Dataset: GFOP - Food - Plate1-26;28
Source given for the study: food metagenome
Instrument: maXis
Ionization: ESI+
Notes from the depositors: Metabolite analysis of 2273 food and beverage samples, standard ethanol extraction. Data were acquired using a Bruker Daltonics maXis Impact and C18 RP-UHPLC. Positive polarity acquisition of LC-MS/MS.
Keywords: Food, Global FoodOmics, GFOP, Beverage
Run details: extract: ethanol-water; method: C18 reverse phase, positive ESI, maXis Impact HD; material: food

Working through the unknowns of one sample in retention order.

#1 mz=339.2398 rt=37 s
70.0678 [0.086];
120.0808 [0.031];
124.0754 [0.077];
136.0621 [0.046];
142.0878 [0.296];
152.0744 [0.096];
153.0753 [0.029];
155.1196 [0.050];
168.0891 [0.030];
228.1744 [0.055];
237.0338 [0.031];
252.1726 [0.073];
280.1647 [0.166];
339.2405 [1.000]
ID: Small ions: 155.1196 C8H15N2O+, 142.0878 C7H12NO2+, 120.0808 C8H10N+.

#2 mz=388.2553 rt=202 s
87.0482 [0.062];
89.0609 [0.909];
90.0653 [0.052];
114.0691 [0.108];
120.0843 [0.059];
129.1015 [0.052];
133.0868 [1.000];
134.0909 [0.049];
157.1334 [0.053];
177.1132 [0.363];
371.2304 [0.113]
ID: [M+NH4]+ of C16H34O9, probably Octaethylene glycol, OCCOCCOCCOCCOCCOCCOCCOCCO. Class: Organooxygen compounds.
Ranked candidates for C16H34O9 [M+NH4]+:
- 89% Octaethylene glycol, OCCOCCOCCOCCOCCOCCOCCOCCO
- 11% something else
Peak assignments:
- 89.0609: C4H9O2+ (*CCOCCO)
- 133.0868: C6H13O3+ (*CCOCCOCCO)
- 177.1132: C8H17O4+ (*CCOCCOCCOCCO)
- 371.2304: C16H35O9+ (loss of NH3)

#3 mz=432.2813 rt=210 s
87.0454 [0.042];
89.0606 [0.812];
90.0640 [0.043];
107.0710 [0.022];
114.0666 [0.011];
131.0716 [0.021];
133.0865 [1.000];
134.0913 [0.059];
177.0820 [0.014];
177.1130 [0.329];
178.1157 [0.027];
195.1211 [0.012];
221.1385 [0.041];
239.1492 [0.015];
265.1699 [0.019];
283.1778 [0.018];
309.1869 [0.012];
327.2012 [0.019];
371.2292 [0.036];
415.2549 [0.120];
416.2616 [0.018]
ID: [M+NH4]+ of C18H38O10, probably Nonaethylene glycol, OCCOCCOCCOCCOCCOCCOCCOCCOCCO. Class: Organooxygen compounds.
Ranked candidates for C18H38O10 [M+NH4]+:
- 88% Nonaethylene glycol, OCCOCCOCCOCCOCCOCCOCCOCCOCCO
- 12% something else
Peak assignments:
- 87.0454: C4H7O2+
- 89.0606: C4H9O2+ (*CCOCCO)
- 133.0865: C6H13O3+ (*CCOCCOCCO)
- 177.1130: C8H17O4+ (*CCOCCOCCOCCO)
- 221.1385: C10H21O5+ (*CCOCCOCCOCCOCCO)
- 415.2549: C18H39O10+ (loss of NH3)

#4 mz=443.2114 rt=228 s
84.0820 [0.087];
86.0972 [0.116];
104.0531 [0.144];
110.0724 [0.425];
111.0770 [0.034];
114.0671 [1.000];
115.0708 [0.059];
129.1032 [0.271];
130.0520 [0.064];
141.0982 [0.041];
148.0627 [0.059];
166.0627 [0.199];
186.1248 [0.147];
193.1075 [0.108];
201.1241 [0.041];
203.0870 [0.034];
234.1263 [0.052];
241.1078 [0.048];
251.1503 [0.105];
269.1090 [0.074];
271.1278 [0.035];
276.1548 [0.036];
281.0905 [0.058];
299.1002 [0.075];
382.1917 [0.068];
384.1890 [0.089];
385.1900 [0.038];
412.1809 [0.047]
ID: Small ions: 86.0972 C5H12N+, 84.0820 C5H10N+.

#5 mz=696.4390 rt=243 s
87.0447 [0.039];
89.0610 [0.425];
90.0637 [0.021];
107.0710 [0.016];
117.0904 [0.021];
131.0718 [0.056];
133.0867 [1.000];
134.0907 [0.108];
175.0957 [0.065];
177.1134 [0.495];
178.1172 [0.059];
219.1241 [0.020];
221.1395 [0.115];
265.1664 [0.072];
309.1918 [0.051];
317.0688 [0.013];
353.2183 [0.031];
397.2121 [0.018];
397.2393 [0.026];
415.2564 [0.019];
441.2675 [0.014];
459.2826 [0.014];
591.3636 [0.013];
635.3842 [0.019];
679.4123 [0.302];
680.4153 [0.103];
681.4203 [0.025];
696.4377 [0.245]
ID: [M+NH4]+ of C30H62O16, probably HO-PEG15-OH, OCCOCCOCCOCCOCCOCCOCCOCCOCCOCCOCCOCCOCCOCCOCCO. Class: Organooxygen compounds.
Ranked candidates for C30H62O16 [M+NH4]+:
- 76% HO-PEG15-OH, OCCOCCOCCOCCOCCOCCOCCOCCOCCOCCOCCOCCOCCOCCOCCO
- 24% something else
Peak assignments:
- 89.0610: C4H9O2+ (*CCOCCO)
- 131.0718: C6H11O3+
- 133.0867: C6H13O3+ (*CCOCCOCCO)
- 177.1134: C8H17O4+ (*CCOCCOCCOCCO)
- 221.1395: C10H21O5+ (*CCOCCOCCOCCOCCO)
- 265.1664: C12H25O6+ (*CCOCCOCCOCCOCCOCCO)
- 309.1918: C14H29O7+ (*CCOCCOCCOCCOCCOCCOCCO)
- 679.4123: C30H63O16+ (loss of NH3)
- 696.4377: precursor

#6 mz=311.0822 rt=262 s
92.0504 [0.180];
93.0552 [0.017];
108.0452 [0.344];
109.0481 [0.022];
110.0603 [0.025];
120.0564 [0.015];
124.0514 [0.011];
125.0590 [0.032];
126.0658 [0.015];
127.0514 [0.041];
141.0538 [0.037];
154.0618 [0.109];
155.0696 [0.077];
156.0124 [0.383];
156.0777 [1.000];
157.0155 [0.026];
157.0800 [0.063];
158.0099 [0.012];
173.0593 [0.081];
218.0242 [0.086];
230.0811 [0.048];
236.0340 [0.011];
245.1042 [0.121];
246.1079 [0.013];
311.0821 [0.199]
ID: [M+H]+ of C12H14N4O4S, probably Sulfadimethoxine, COc1cc(NS(=O)(=O)c2ccc(N)cc2)nc(OC)n1.
Ranked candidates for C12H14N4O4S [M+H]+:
- 79% Sulfadimethoxine, COc1cc(NS(=O)(=O)c2ccc(N)cc2)nc(OC)n1
- 9% sulphamoprine, COc1cc(OC)nc(NS(=O)(=O)c2ccc(N)cc2)n1
- 5% Sulfadoxine, COc1ncnc(NS(=O)(=O)c2ccc(N)cc2)c1OC
- 7% something else
Peak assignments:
- 92.0504: C6H6N+ (*c1ccc(N)cc1)
- 108.0452: C6H6NO+
- 127.0514: C5H7N2O2+ (loss of C7H8N2O2S)
- 154.0618: C6H8N3O2+ (*Nc1cc(OC)nc(OC)n1)
- 156.0124: C6H6NO2S+ (*S(=O)(=O)c1ccc(N)cc1)
- 156.0777: C6H10N3O2+ (*Nc1cc(OC)nc(OC)n1)
- 218.0242: C6H8N3O4S+ (*S(=O)(=O)Nc1cc(OC)nc(OC)n1)
- 245.1042: C12H13N4O2+ (loss of H2O2S)
- 311.0821: precursor

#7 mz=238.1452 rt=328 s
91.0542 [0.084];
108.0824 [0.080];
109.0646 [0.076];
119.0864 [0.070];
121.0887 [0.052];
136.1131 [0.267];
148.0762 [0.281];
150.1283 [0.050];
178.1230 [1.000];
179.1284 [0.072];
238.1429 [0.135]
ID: Ion C13H20NO3+, likely [M+H]+ of C13H19NO3; structure open.
Peak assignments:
- 91.0542: C7H7+ (loss of C6H13NO3)
- 108.0824: C7H10N+ (loss of C6H10O3)
- 109.0646: C7H9O+ (loss of C6H11NO2)
- 119.0864: C9H11+ (loss of C4H9NO3)
- 136.1131: C9H14N+ (loss of C4H6O3)
- 148.0762: C9H10NO+ (loss of C4H10O2)
- 150.1283: C10H16N+ (loss of C3H4O3)
- 178.1230: C11H16NO+ (loss of C2H4O2)
- 238.1429: precursor

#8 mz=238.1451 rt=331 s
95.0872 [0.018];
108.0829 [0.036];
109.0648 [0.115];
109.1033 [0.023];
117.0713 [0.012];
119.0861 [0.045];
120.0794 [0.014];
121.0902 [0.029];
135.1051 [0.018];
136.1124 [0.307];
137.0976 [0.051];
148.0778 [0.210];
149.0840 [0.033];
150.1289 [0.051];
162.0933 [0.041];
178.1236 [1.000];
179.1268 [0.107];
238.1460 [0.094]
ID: Ion C13H20NO3+, likely [M+H]+ of C13H19NO3; structure open.
Peak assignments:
- 109.0648: C7H9O+ (loss of C6H11NO2)
- 119.0861: C9H11+ (loss of C4H9NO3)
- 136.1124: C9H14N+ (loss of C4H6O3)
- 137.0976: C9H13O+ (loss of C4H7NO2)
- 150.1289: C10H16N+ (loss of C3H4O3)
- 162.0933: C10H12NO+ (loss of C3H8O2)
- 178.1236: C11H16NO+ (loss of C2H4O2)
- 238.1460: precursor

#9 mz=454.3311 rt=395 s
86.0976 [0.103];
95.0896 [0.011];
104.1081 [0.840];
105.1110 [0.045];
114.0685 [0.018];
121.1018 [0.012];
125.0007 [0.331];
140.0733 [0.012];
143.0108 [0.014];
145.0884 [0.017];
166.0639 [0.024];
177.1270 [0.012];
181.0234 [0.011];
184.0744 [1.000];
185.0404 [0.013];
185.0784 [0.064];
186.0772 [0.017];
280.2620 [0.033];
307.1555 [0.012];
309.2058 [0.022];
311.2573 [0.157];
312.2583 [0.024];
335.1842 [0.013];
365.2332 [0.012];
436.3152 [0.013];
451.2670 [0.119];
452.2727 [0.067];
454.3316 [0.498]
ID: Likely the lipid LPC O-14:0 (C22H48NO6P, [M+H]+).
Peak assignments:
- 86.0976: C5H12N+
- 104.1081: C5H14NO+
- 125.0007: C2H6O4P+
- 184.0744: C5H15NO4P+
- 454.3316: precursor

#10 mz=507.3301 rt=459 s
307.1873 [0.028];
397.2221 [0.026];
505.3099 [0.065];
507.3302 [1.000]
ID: Ion formula probably C27H48NaO7+. A better scan would help confirm this.

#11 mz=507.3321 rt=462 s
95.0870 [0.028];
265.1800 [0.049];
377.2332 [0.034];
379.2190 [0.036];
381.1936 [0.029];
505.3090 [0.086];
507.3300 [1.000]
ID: Ion formula probably C27H48NaO7+. A better scan would help confirm this.

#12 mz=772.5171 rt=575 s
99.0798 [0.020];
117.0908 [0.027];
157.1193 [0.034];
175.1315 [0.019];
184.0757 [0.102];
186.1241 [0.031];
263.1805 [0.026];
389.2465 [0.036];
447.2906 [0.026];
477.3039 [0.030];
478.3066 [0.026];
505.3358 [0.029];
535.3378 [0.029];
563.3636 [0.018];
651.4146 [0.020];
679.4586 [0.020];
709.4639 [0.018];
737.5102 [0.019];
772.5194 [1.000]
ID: Likely the lipid PS 35:3 (C41H74NO10P, [M+H]+).
Peak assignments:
- 184.0757: C5H15NO4P+
- 389.2465: C20H38O5P+
- 447.2906: C23H44O6P+
- 505.3358: C29H48NO4P+•
- 679.4586: C35H68O10P+ (loss of C6H7N)
- 772.5194: precursor

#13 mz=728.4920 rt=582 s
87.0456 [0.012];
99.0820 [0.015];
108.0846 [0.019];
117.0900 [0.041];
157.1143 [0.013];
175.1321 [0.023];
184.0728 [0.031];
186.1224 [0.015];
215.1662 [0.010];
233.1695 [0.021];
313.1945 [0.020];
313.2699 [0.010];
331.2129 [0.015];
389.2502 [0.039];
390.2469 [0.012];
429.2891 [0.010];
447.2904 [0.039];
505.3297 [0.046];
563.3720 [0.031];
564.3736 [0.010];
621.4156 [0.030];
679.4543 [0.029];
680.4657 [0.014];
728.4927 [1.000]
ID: Small ions: 99.0820 C6H11O+, 87.0456 C4H7O2+.

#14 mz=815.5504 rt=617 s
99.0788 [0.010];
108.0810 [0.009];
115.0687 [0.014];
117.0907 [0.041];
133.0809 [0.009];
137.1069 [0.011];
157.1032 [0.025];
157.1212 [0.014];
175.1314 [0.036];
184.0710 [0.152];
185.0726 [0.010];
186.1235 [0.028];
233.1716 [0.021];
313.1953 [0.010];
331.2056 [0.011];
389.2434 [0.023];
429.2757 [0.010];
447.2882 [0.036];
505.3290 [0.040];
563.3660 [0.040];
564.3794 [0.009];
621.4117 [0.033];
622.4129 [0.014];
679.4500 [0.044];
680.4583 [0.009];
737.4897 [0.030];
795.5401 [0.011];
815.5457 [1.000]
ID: Small ions: 157.1032 C12H13+, 108.0810 C7H10N+.

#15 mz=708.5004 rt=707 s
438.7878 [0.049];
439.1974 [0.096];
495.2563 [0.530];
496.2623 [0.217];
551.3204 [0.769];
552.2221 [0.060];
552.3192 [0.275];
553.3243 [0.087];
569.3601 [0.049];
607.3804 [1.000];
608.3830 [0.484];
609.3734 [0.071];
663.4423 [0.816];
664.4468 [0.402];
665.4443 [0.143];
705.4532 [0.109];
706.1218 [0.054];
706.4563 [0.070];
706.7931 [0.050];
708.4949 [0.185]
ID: Ranked ion formulas (unconfirmed): C40H71NO7P+ 0.21; C47H66NO4+ 0.10. Neutral losses: C2H7N to 663.4423.

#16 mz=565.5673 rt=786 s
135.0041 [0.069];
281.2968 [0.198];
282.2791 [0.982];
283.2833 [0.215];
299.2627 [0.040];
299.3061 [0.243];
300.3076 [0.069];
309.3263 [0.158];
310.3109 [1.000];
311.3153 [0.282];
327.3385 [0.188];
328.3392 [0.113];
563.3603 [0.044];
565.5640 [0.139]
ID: Ion formula probably C36H73N2O2+. The call may need more than this one scan.

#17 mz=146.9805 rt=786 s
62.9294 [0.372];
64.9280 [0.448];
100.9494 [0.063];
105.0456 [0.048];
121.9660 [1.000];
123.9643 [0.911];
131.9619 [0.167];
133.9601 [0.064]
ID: Reads as inorganic or metal-containing ion.

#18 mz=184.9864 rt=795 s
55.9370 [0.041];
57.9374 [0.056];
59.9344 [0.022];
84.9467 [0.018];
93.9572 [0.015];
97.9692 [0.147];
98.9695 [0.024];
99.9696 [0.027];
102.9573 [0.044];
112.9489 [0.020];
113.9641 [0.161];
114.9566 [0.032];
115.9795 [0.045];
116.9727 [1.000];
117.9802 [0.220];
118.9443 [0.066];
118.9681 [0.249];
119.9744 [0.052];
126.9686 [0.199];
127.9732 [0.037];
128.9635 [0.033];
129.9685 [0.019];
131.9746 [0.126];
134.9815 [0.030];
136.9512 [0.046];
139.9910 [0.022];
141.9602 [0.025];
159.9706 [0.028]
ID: Reads as inorganic or metal-containing ion.
